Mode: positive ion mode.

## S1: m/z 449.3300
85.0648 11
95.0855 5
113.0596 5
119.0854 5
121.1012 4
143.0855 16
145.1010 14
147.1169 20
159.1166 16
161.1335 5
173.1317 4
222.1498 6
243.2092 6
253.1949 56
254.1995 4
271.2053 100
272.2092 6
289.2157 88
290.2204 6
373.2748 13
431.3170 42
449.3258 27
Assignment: Fragments with one fitting formula: 159.1166 C12H15+, 147.1169 C11H15+, 145.1010 C11H13+, 143.0855 C11H11+, 119.0854 C9H11+, 85.0648 C5H9O+. RT 4.7 min.

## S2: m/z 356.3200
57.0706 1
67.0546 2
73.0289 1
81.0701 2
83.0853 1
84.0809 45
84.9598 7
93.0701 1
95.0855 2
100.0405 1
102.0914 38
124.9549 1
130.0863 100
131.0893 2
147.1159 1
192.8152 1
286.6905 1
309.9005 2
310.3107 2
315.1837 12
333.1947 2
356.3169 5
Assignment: Fragments with one fitting formula: 130.0863 C6H12NO2+, 102.0914 C5H12NO+, 84.0809 C5H10N+. RT 6.2 min.

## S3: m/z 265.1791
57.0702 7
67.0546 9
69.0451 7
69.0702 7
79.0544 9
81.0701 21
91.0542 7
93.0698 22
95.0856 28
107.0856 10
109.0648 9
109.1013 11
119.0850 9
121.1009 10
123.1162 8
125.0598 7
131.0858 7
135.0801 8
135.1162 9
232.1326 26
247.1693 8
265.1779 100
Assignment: Losses from the precursor: H2O to 247.1693. Fragments with one fitting formula: 135.1162 C10H15+, 131.0858 C10H11+, 125.0598 C7H9O2+, 123.1162 C9H15+, 121.1009 C9H13+, 119.0850 C9H11+, 109.1013 C8H13+, 109.0648 C7H9O+, 107.0856 C8H11+, 95.0856 C7H11+, 93.0698 C7H9+, 91.0542 C7H7+, 81.0701 C6H9+, 79.0544 C6H7+, 69.0702 C5H9+, 67.0546 C5H7+, 57.0702 C4H9+. RT 4.8 min.

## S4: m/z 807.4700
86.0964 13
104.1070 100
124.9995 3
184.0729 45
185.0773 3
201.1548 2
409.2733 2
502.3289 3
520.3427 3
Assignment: Fragments with one fitting formula: 104.1070 C5H14NO+, 86.0964 C5H12N+. RT 6.1 min.

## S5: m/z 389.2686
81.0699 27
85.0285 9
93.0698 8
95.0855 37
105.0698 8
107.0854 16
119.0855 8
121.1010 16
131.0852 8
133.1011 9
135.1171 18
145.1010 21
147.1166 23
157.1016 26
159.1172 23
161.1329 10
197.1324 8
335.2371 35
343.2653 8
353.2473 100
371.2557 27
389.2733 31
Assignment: [M+H-2H2O]+ of C24H40O6; probably CC(CCC(=O)O)C1CCC2C3C(O)C(O)C4CC(O)CCC4(C)C3CC(O)C12C or a near isomer. Class: Steroids and steroid derivatives. (p = 0.81). RT 4.9 min.
Assigned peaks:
- 81.0699 C6H9+
- 85.0285 C4H5O2+
- 93.0698 C7H9+
- 95.0855 C7H11+
- 105.0698 C8H9+
- 107.0854 C8H11+
- 119.0855 C9H11+
- 121.1010 C9H13+
- 131.0852 C10H11+
- 133.1011 C10H13+
- 135.1171 C10H15+
- 145.1010 C11H13+
- 147.1166 C11H15+
- 157.1016 C12H13+
- 159.1172 C12H15+
- 161.1329 C12H17+
- 197.1324 C15H17+
- 335.2371 C24H31O+ loss of 3 H2O
- 353.2473 C24H33O2+ loss of 2 H2O
- 389.2733 C24H37O4+ (precursor)
Candidates, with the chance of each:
- 3beta,7alpha,12alpha-Trihydroxychol-5-en-24-oic Acid, CC(CCC(=O)O)C1CCC2C3C(O)C=C4CC(O)CCC4(C)C3CC(O)C12C as [M+H-H2O]+ (0.11)
- CC(CCC(=O)O)C1CCC2C3C(O)C(O)C4CC(O)CCC4(C)C3CC(O)C12C as [M+H-2H2O]+ (0.05)
- CC(CCC(=O)O)C1CCC2C3C(=O)C(O)C4CC(O)CCC4(C)C3CCC12C as [M+H-H2O]+ (0.04)
- other (0.80)

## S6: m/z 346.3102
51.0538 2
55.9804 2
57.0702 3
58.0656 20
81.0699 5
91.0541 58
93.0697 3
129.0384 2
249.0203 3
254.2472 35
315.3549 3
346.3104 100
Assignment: Tentatively CC(=O)CCCCCCCCCCCC[N+](C)(C)Cc1ccccc1 or a related isomer (C23H40NO, [M]+). Class: Benzene and substituted derivatives. (p = 0.61). RT 5.6 min.
Assigned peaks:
- 57.0702 C4H9+
- 58.0656 C3H8N+
- 81.0699 C6H9+
- 91.0541 C7H7+
- 93.0697 C7H9+
- 254.2472 C16H32NO+ loss of C7H8
- 346.3104 C23H40NO+ (precursor)
Candidates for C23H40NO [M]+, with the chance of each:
- CC(=O)CCCCCCCCCCCC[N+](C)(C)Cc1ccccc1 (0.61)
- other (0.39)

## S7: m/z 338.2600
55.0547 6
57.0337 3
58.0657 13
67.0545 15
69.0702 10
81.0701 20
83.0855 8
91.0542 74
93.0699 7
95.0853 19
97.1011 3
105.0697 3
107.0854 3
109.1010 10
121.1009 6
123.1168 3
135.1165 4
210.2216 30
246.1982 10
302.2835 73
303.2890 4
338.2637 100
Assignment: Losses from the precursor: HCl to 302.2835. Fragments with one fitting formula: 135.1165 C10H15+, 121.1009 C9H13+, 109.1010 C8H13+, 95.0853 C7H11+, 93.0699 C7H9+, 91.0542 C7H7+, 83.0855 C6H11+, 81.0701 C6H9+, 69.0702 C5H9+, 67.0545 C5H7+, 58.0657 C3H8N+, 55.0547 C4H7+. RT 6.0 min.

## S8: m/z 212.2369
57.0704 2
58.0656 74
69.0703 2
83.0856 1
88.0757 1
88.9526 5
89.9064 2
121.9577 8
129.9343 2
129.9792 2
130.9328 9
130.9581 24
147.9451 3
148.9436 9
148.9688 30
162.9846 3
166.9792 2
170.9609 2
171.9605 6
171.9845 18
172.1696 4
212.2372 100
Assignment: Ion formula C14H30N+; adduct and structure open. RT 6.2 min.

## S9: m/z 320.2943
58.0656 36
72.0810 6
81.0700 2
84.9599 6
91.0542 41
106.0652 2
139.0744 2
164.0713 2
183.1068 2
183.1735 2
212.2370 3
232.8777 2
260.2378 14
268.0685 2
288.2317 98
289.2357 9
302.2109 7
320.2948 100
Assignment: Ion formula probably C21H38NO+. RT 5.3 min.

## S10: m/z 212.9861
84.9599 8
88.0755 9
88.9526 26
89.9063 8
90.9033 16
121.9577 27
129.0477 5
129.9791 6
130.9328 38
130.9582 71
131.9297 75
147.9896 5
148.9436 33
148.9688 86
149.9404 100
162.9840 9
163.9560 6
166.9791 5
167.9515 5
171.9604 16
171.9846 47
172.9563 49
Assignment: Reads as inorganic or metal-containing ion. (p = 0.80). RT 4.9 min.

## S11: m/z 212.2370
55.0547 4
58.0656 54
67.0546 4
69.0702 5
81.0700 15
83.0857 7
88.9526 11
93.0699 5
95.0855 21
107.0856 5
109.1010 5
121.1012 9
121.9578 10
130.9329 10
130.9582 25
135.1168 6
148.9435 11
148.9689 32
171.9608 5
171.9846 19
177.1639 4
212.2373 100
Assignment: Ion formula C14H30N+; adduct and structure open. RT 5.4 min.

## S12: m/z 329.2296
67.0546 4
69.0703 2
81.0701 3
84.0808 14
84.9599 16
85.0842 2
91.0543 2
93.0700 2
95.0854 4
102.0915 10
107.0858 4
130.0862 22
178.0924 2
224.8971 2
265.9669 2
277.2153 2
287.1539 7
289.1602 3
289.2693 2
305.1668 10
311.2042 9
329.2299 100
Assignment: Fragments with one fitting formula: 107.0858 C8H11+, 102.0915 C5H12NO+, 95.0854 C7H11+, 93.0700 C7H9+, 91.0543 C7H7+, 84.0808 C5H10N+, 81.0701 C6H9+, 69.0703 C5H9+, 67.0546 C5H7+. RT 5.5 min.

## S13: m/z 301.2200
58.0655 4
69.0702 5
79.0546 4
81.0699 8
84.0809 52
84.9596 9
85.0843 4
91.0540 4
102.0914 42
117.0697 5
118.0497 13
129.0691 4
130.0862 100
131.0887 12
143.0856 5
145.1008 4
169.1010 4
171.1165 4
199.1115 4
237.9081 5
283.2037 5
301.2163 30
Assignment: Fragments with one fitting formula: 102.0914 C5H12NO+, 84.0809 C5H10N+, 81.0699 C6H9+. RT 4.8 min.

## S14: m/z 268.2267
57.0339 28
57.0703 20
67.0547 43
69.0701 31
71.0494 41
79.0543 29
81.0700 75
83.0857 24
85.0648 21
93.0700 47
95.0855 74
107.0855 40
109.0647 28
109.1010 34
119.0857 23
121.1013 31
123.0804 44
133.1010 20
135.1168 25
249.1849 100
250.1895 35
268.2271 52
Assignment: Likely formula C16H26O2 ([M+NH4]+, ion C16H30NO2+). (p = 0.91). RT 5.2 min.
Assigned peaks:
- 57.0339 C3H5O+
- 57.0703 C4H9+
- 67.0547 C5H7+
- 69.0701 C5H9+
- 71.0494 C4H7O+
- 79.0543 C6H7+
- 81.0700 C6H9+
- 83.0857 C6H11+
- 85.0648 C5H9O+
- 93.0700 C7H9+
- 95.0855 C7H11+
- 107.0855 C8H11+
- 109.0647 C7H9O+
- 109.1010 C8H13+
- 119.0857 C9H11+
- 121.1013 C9H13+
- 123.0804 C8H11O+
- 133.1010 C10H13+
- 135.1168 C10H15+
- 268.2271 C16H30NO2+ (precursor)

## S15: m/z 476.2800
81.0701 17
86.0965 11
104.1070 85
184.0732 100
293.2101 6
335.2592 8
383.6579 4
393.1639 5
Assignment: Ranked ion formulas (unconfirmed): C30H38NO4+ (score 0.75, explains 88%). Top candidate: [M+H]+ of C30H37NO4. Under C30H38NO4+: peaks explained: 293.2101 C18H29O3+, 104.1070 C5H14NO+, 86.0965 C5H12N+, 81.0701 C6H9+. RT 5.0 min.

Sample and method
Species: Mus musculus
Instrument: Q Exactive
Extract: methanol-water (4:1)
Treatment: control (no sleep deprivation)
Health: healthy
Strain: C57BL/6N
Material: serum
Method: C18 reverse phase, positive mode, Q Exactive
Study: ONR Primary - plasma
